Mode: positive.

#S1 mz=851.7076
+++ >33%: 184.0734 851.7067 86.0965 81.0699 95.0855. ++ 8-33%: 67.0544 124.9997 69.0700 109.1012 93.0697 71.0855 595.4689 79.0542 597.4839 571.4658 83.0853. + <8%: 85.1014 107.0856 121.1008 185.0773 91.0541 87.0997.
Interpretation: Low-mass fragments fit 109.1012 C8H13+, 107.0856 C8H11+, 95.0855 C7H11+, 93.0697 C7H9+, 86.0965 C5H12N+, 85.1014 C6H13+, 83.0853 C6H11+, 81.0699 C6H9+, 79.0542 C6H7+, 71.0855 C5H11+, 69.0700 C5H9+, 67.0544 C5H7+. Eluted at 317 s.

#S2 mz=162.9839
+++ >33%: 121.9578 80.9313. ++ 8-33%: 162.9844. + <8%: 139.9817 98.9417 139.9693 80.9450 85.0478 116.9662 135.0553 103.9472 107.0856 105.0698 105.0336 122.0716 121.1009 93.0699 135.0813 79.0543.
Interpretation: Reads as inorganic or metal-containing ion. Eluted at 349 s.

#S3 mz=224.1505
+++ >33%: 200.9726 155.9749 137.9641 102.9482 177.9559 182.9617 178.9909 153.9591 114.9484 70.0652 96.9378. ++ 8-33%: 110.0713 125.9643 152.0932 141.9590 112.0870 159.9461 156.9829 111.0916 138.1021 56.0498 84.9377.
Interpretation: Tentative composition C10H18N5O+. Another ion of the same compound would help confirm this. Much of the strong signal is not assigned to this ion. Eluted at 288 s.

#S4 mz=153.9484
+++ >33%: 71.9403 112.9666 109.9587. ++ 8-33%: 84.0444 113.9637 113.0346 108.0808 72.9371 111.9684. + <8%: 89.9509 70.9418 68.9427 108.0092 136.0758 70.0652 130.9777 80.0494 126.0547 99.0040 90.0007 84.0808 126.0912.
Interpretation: Mass differences fit CO2 to 109.9587. Eluted at 366 s.

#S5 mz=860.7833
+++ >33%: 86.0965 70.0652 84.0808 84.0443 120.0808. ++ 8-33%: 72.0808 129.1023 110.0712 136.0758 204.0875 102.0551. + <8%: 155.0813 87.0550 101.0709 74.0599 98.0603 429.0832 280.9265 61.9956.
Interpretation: Low-mass fragments fit 155.0813 C7H11N2O2+, 136.0758 C8H10NO+, 129.1023 C6H13N2O+, 120.0808 C8H10N+, 110.0712 C5H8N3+, 102.0551 C4H8NO2+, 101.0709 C4H9N2O+, 98.0603 C5H8NO+, 87.0550 C3H7N2O+, 86.0965 C5H12N+, 84.0808 C5H10N+, 84.0443 C4H6NO+, 74.0599 C3H8NO+, 72.0808 C4H10N+, 70.0652 C4H8N+. Eluted at 353 s.

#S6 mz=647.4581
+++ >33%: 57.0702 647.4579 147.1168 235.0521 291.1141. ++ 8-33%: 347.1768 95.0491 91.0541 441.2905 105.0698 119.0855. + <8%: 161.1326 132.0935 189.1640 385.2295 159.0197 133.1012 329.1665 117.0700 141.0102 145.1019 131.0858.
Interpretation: [M+H]+ of C42H63O3P; best candidate, uncertain: Irgafos 168, CC(C)(C)c1ccc(OP(Oc2ccc(C(C)(C)C)cc2C(C)(C)C)Oc2ccc(C(C)(C)C)cc2C(C)(C)C)c(C(C)(C)C)c1. Likely class: Benzene and substituted derivatives. Eluted at 276 s.
Peaks: 57.0702 C4H9+ | 91.0541 C7H7+ | 105.0698 C8H9+ | 119.0855 C9H11+ | 147.1168 C11H15+ | 159.0197 C6H8O3P+ | 161.1326 C12H17+ | 189.1640 C14H21+ | 235.0521 C12H12O3P+ | 291.1141 C16H20O3P+ | 347.1768 C20H28O3P+ | 647.4579 precursor
Chance of each structure for C42H63O3P [M+H]+: 51% Irgafos 168, CC(C)(C)c1ccc(OP(Oc2ccc(C(C)(C)C)cc2C(C)(C)C)Oc2ccc(C(C)(C)C)cc2C(C)(C)C)c(C(C)(C)C)c1 | 7% tris(3,5-ditert-butylphenyl) phosphite, CC(C)(C)c1cc(OP(Oc2cc(C(C)(C)C)cc(C(C)(C)C)c2)Oc2cc(C(C)(C)C)cc(C(C)(C)C)c2)cc(C(C)(C)C)c1 | 42% something else

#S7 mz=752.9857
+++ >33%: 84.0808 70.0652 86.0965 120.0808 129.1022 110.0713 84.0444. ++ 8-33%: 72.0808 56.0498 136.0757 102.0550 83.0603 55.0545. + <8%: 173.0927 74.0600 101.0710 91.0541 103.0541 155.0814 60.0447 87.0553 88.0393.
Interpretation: Low-mass fragments fit 173.0927 C7H13N2O3+, 155.0814 C7H11N2O2+, 136.0757 C8H10NO+, 129.1022 C6H13N2O+, 120.0808 C8H10N+, 110.0713 C5H8N3+, 103.0541 C8H7+, 102.0550 C4H8NO2+, 101.0710 C4H9N2O+, 91.0541 C7H7+, 88.0393 C3H6NO2+, 87.0553 C3H7N2O+, 86.0965 C5H12N+, 84.0808 C5H10N+, 84.0444 C4H6NO+, 83.0603 C4H7N2+, 74.0600 C3H8NO+, 72.0808 C4H10N+, 70.0652 C4H8N+, 60.0447 C2H6NO+, 56.0498 C3H6N+, 55.0545 C4H7+. Eluted at 370 s.

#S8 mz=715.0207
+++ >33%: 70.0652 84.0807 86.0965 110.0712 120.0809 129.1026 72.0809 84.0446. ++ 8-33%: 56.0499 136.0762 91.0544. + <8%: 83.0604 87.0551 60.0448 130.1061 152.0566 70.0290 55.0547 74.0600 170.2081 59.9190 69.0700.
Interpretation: Low-mass fragments fit 136.0762 C8H10NO+, 129.1026 C6H13N2O+, 120.0809 C8H10N+, 110.0712 C5H8N3+, 91.0544 C7H7+, 87.0551 C3H7N2O+, 86.0965 C5H12N+, 84.0807 C5H10N+, 84.0446 C4H6NO+, 83.0604 C4H7N2+, 74.0600 C3H8NO+, 72.0809 C4H10N+, 70.0652 C4H8N+, 70.0290 C3H4NO+, 60.0448 C2H6NO+, 56.0499 C3H6N+, 55.0547 C4H7+. Eluted at 375 s.

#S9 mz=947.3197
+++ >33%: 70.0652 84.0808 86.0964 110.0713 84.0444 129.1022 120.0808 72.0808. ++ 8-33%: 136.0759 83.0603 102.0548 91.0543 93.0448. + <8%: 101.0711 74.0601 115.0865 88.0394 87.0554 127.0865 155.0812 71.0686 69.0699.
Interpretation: Low-mass fragments fit 155.0812 C7H11N2O2+, 136.0759 C8H10NO+, 129.1022 C6H13N2O+, 127.0865 C6H11N2O+, 120.0808 C8H10N+, 115.0865 C5H11N2O+, 110.0713 C5H8N3+, 102.0548 C4H8NO2+, 101.0711 C4H9N2O+, 93.0448 C5H5N2+, 91.0543 C7H7+, 88.0394 C3H6NO2+, 87.0554 C3H7N2O+, 86.0964 C5H12N+, 84.0808 C5H10N+, 84.0444 C4H6NO+, 83.0603 C4H7N2+, 74.0601 C3H8NO+, 72.0808 C4H10N+, 70.0652 C4H8N+, 69.0699 C5H9+. Eluted at 358 s.

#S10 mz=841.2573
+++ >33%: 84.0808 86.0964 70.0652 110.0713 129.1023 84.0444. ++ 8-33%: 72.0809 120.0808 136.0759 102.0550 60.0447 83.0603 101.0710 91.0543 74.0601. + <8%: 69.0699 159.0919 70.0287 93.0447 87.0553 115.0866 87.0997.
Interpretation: Low-mass fragments fit 159.0919 C10H11N2+, 136.0759 C8H10NO+, 129.1023 C6H13N2O+, 120.0808 C8H10N+, 115.0866 C5H11N2O+, 110.0713 C5H8N3+, 102.0550 C4H8NO2+, 101.0710 C4H9N2O+, 93.0447 C5H5N2+, 91.0543 C7H7+, 87.0553 C3H7N2O+, 86.0964 C5H12N+, 84.0808 C5H10N+, 84.0444 C4H6NO+, 83.0603 C4H7N2+, 74.0601 C3H8NO+, 72.0809 C4H10N+, 70.0652 C4H8N+, 70.0287 C3H4NO+, 69.0699 C5H9+, 60.0447 C2H6NO+. Eluted at 364 s.

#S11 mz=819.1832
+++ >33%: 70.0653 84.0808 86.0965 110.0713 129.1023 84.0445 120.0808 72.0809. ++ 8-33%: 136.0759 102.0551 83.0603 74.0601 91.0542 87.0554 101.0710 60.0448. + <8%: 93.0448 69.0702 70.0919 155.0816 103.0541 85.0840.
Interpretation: Low-mass fragments fit 155.0816 C7H11N2O2+, 136.0759 C8H10NO+, 129.1023 C6H13N2O+, 120.0808 C8H10N+, 110.0713 C5H8N3+, 103.0541 C8H7+, 102.0551 C4H8NO2+, 101.0710 C4H9N2O+, 93.0448 C5H5N2+, 91.0542 C7H7+, 87.0554 C3H7N2O+, 86.0965 C5H12N+, 84.0808 C5H10N+, 84.0445 C4H6NO+, 83.0603 C4H7N2+, 74.0601 C3H8NO+, 72.0809 C4H10N+, 70.0653 C4H8N+, 69.0702 C5H9+, 60.0448 C2H6NO+. Eluted at 369 s.

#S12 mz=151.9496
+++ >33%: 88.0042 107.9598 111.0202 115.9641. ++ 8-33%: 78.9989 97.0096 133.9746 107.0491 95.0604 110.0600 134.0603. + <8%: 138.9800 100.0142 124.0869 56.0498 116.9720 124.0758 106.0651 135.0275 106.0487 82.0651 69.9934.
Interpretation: Mass differences fit CO2 to 107.9598. Eluted at 365 s.

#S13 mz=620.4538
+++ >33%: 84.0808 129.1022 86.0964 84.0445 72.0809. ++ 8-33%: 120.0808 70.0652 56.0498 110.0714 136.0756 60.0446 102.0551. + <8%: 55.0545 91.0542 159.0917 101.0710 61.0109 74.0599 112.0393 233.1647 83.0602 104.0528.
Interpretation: Low-mass fragments fit 159.0917 C10H11N2+, 136.0756 C8H10NO+, 129.1022 C6H13N2O+, 120.0808 C8H10N+, 112.0393 C5H6NO2+, 110.0714 C5H8N3+, 102.0551 C4H8NO2+, 101.0710 C4H9N2O+, 91.0542 C7H7+, 86.0964 C5H12N+, 84.0808 C5H10N+, 84.0445 C4H6NO+, 74.0599 C3H8NO+, 72.0809 C4H10N+, 70.0652 C4H8N+, 60.0446 C2H6NO+, 56.0498 C3H6N+, 55.0545 C4H7+. Tentative formulas, best first: C37H58N5O3+ 0.09. Eluted at 369 s.

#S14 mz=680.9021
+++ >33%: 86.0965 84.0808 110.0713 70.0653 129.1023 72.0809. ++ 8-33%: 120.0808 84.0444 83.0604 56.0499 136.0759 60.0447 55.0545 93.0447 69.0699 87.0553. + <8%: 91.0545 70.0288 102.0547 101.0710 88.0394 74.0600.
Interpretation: Low-mass fragments fit 136.0759 C8H10NO+, 129.1023 C6H13N2O+, 120.0808 C8H10N+, 110.0713 C5H8N3+, 93.0447 C5H5N2+, 91.0545 C7H7+, 87.0553 C3H7N2O+, 86.0965 C5H12N+, 84.0808 C5H10N+, 84.0444 C4H6NO+, 83.0604 C4H7N2+, 72.0809 C4H10N+, 70.0653 C4H8N+, 69.0699 C5H9+, 60.0447 C2H6NO+, 56.0499 C3H6N+, 55.0545 C4H7+. Eluted at 366 s.

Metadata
Mass spectrometer: Q Exactive
Sample metadata: run type: blank; method: C8 reverse phase, positive mode, Q Exactive ddMS2
Study: Mice GIMap Small-Intestine Positive
